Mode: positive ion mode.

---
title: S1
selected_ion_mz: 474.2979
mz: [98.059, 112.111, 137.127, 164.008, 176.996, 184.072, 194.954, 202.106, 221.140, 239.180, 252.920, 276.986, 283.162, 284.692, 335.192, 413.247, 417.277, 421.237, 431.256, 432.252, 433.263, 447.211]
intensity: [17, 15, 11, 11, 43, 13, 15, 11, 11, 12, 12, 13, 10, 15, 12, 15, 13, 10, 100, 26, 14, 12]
label: ["C3H9NNaO+", "C7H14N+", null, "C2H8NNaO4P+", null, null, null, null, null, "C18H23+", null, null, null, null, null, null, null, null, "C20H41NaO6P+ (C2H5N lost)", "C19H40NNaO6P+ (C3H6 lost)", null, null]
Annotation: Tentative composition C22H46NNaO6P+. A better scan would help confirm this. Retention 386 s.

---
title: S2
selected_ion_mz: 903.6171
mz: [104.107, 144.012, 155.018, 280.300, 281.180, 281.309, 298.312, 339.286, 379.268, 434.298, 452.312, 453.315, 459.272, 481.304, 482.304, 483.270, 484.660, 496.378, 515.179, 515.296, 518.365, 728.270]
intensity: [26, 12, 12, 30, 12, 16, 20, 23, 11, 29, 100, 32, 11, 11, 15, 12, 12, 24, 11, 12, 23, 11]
label: ["C5H14NO+", null, null, "C19H38N+", null, null, "C19H40NO+", null, null, null, "C22H47NO6P+", null, null, null, null, null, null, null, null, null, null, null]
Annotation: Tentatively the lipid LPE O-17:1 (C22H46NO6P, [2M+H]+). This ion alone may not settle the call. Retention 386 s.

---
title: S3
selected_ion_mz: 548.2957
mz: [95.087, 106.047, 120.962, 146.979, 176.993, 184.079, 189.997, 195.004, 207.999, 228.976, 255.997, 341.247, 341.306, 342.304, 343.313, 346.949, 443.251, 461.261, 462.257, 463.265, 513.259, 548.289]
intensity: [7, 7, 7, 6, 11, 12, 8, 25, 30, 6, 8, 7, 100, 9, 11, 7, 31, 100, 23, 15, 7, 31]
label: ["C7H11+", null, null, null, "C3H7NaO5P+", null, null, null, "C3H8NNaO6P+", null, null, null, "C21H41O3+", null, null, null, null, "C21H43NaO7P+ (C3H5NO2 lost)", "C20H42NNaO7P+ (C4H6O2 lost)", null, null, null]
Annotation: Tentatively the lipid LPS 18:0 (C24H48NO9P, [M+Na]+). Retention 388 s.

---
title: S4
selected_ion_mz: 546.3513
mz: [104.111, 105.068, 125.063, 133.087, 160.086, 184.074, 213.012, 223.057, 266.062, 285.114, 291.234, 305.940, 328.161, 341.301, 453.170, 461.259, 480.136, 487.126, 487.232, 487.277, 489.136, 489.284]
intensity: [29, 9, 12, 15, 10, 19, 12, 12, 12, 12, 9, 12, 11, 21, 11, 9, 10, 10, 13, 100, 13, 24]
label: [null, null, null, null, null, null, "C3H11NaO7P+", null, null, null, "C19H31O2+", null, null, null, null, null, null, null, null, "C23H45NaO7P+ (C3H9N lost)", null, null]
Annotation: Tentatively the lipid LPC 18:0 (C26H54NO7P, [M+Na]+). A better scan would help confirm this. Retention 396 s.

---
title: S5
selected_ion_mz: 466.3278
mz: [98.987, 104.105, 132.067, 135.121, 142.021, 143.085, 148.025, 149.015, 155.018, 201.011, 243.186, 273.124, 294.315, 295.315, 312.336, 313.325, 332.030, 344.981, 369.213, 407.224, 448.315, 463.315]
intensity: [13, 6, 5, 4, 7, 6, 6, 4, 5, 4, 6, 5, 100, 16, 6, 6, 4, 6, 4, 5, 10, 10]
label: [null, null, null, null, null, "C11H11+", null, null, null, null, null, null, "C20H40N+", null, null, null, null, null, null, null, null, null]
Annotation: Tentatively the lipid LPE O-18:1 (C23H48NO6P, [M+H]+). Retention 400 s.

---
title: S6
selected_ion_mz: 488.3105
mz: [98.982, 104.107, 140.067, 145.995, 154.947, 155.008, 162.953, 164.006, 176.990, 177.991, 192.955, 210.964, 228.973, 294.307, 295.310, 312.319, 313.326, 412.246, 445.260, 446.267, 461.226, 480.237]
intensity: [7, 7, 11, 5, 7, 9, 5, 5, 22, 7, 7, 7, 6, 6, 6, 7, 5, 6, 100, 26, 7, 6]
label: [null, "C5H14NO+", null, null, null, null, null, null, null, null, null, null, null, null, null, null, null, null, null, "C20H42NNaO6P+ (C3H6 lost)", null, null]
Annotation: Tentatively the lipid LPE O-18:1 (C23H48NO6P, [M+Na]+). Retention 403 s.

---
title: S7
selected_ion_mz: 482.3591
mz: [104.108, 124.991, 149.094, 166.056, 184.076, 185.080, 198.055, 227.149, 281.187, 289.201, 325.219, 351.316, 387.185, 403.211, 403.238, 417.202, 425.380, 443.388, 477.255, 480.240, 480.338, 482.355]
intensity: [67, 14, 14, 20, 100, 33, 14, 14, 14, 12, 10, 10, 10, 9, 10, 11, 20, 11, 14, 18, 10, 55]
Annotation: Small ions: 104.108 C5H14NO+. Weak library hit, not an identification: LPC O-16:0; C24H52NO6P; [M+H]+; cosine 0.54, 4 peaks. Retention 410 s.

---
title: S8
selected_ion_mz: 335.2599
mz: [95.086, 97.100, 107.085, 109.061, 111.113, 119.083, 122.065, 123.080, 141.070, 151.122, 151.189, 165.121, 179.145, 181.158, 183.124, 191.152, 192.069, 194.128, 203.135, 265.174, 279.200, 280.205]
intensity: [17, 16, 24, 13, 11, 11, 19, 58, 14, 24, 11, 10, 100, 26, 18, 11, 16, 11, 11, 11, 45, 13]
label: ["C7H11+", "C7H13+", "C8H11+", null, null, null, null, "C8H11O+", "C11H9+", null, null, null, "C12H19O+", "C12H21O+", null, null, null, null, null, null, null, null]
Annotation: Tentative composition C21H35O3+. A better scan would help confirm this. Retention 421 s.

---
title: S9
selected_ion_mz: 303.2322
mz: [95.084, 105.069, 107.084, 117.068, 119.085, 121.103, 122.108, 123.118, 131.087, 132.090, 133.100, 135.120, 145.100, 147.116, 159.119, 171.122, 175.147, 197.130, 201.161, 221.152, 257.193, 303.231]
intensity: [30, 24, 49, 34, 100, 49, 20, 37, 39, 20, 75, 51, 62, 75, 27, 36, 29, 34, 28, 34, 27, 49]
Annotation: Ion formula C20H31O2+; adduct and structure open. A better scan would help confirm this. Retention 422 s.

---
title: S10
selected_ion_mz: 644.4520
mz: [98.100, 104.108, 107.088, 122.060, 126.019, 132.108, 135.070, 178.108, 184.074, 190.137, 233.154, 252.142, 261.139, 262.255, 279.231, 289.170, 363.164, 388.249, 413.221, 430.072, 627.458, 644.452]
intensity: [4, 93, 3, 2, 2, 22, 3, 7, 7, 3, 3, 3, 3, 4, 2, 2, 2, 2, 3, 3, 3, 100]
label: [null, "C5H14NO+", null, null, null, null, null, "C7H16NO4+", null, null, null, null, null, "C18H32N+", null, null, null, null, null, null, null, "precursor"]
Annotation: Tentative composition C38H62NO7+. Retention 427 s.
Chance of each structure for C38H61NO7 [M+H]+: 0.29 CCC=CCC=CCC=CCC=CCC=CCC=CCC=CCCCCCC(=O)OCC(O)COC(OCC[N+](C)(C)C)C(=O)[O-]; 0.71 other

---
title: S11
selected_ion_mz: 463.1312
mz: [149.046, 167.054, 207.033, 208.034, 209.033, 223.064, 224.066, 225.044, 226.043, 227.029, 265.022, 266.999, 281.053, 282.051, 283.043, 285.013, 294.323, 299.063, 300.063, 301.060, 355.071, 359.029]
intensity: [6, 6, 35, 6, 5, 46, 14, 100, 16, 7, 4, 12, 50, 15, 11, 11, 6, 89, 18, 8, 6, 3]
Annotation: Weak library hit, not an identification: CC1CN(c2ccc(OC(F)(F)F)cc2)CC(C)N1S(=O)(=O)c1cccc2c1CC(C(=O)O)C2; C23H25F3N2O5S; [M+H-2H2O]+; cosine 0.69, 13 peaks. Retention 430 s.

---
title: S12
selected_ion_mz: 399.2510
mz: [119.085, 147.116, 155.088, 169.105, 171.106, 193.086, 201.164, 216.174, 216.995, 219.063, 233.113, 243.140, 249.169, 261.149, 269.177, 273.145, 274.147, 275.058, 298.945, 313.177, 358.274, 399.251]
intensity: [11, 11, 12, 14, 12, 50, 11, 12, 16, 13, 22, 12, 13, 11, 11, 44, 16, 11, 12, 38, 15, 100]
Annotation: Tentative composition C23H36NaO4+. A better scan would help confirm this. Retention 432 s.

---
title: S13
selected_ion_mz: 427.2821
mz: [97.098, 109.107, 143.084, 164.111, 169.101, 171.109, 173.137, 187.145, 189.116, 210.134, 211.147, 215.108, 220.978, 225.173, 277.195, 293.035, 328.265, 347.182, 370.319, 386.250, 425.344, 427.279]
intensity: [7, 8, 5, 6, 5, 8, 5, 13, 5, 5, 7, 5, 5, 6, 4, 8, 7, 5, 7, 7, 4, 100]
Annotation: Small ions: 169.101 C13H13+. Retention 434 s.

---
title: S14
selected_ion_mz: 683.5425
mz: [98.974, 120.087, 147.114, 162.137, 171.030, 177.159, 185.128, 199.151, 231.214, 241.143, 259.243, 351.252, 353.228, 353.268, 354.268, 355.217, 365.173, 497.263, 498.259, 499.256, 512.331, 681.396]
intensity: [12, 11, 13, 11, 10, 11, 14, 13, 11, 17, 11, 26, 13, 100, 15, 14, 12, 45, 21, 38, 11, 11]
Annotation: Unknown. Retention 435 s.

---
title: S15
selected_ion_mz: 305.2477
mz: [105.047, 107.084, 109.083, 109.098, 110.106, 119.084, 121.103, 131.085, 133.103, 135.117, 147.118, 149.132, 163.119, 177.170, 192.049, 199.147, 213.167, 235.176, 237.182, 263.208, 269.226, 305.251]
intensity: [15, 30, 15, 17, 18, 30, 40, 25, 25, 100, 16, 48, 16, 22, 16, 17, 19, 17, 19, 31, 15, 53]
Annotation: Neutral losses: 2 H2O to 269.226. Formula candidates: C20H33O2+, score 0.68. Top candidate: [M+H]+ of C20H32O2. Assuming C20H33O2+: peaks explained: 269.226 C20H29+, 149.132 C11H17+, 135.117 C10H15+, 131.085 C10H11+, 121.103 C9H13+, 119.084 C9H11+, 107.084 C8H11+. Retention 437 s.

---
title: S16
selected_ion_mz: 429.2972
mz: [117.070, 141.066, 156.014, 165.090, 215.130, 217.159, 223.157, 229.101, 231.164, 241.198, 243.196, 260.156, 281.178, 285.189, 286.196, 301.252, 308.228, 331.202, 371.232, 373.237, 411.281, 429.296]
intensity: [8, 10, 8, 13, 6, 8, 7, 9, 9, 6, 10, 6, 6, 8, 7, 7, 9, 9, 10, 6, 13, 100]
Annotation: Ion formula C25H42NaO4+; adduct and structure open. This ion alone may not settle the call. Retention 441 s.

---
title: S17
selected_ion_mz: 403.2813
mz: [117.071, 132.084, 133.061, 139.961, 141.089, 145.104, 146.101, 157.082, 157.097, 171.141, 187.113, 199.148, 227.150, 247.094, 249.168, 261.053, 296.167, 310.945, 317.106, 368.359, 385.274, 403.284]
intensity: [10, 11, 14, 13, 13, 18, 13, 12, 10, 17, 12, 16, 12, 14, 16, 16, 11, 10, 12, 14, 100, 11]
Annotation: Tentative composition C23H40NaO4+. A better scan would help confirm this. Retention 452 s.

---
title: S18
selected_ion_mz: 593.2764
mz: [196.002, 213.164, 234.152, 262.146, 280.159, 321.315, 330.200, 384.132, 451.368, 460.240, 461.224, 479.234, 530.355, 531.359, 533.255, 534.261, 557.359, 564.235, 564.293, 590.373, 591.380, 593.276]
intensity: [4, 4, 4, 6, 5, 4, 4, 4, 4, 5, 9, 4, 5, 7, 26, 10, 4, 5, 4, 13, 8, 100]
label: [null, "C16H21+", null, "C15H20NO3+", null, null, null, "C23H18N3O3+", null, "C31H30N3O+", "C31H29N2O2+", "C31H31N2O3+", null, null, "C33H33N4O3+ (C2H4O2 lost)", null, null, null, null, null, null, "precursor"]
Annotation: Tentative composition C35H37N4O5+. This ion alone may not settle the call. Retention 457 s.

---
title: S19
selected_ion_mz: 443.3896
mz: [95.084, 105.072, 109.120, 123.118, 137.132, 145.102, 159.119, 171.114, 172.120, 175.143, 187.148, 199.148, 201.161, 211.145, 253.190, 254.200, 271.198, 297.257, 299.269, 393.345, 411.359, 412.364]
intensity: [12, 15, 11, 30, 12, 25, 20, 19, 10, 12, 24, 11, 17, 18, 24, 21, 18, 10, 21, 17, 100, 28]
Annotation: Tentative composition C30H51O2+. Some main peaks are unassigned, so the spectrum may be mixed. Retention 480 s.

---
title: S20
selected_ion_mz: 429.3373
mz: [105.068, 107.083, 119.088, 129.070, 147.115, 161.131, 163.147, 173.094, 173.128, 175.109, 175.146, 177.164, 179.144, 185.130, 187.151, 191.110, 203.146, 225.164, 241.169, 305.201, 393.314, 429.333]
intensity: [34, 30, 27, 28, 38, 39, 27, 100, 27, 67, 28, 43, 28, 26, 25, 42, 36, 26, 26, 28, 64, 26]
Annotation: Tentative composition C28H45O3+. Some main peaks are unassigned, so the spectrum may be mixed. Retention 488 s.

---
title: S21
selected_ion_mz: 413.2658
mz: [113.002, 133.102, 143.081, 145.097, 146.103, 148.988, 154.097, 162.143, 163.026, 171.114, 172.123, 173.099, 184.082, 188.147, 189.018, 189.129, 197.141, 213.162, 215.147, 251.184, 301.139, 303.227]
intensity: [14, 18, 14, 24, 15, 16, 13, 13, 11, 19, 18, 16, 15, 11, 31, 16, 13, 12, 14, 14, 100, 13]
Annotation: Small ions: 145.097 C6H13N2O2+, 133.102 C10H13+. Retention 509 s.

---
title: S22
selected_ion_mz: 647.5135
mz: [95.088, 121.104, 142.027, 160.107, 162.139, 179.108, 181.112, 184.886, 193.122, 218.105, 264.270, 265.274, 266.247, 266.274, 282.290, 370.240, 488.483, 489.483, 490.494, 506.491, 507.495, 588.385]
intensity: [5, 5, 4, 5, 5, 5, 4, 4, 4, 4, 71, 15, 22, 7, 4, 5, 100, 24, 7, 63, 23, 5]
label: [null, null, "C2H9NO4P+", null, null, "C11H15O2+", null, null, "C12H17O2+", null, "C18H34N+", null, "C17H32NO+", null, null, null, "C33H62NO+", null, null, "C33H64NO2+", null, null]
Annotation: Tentatively the lipid PE-Cer 33:1;O2 (C35H71N2O6P, [M+H]+). Retention 511 s.

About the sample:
Organism or sample type: Oculina patagonica
Instrument: maXis
Setting: 20 °C
Method: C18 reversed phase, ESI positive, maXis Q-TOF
Treatment: infected with both Vibrio species
Material: coral tissue
Data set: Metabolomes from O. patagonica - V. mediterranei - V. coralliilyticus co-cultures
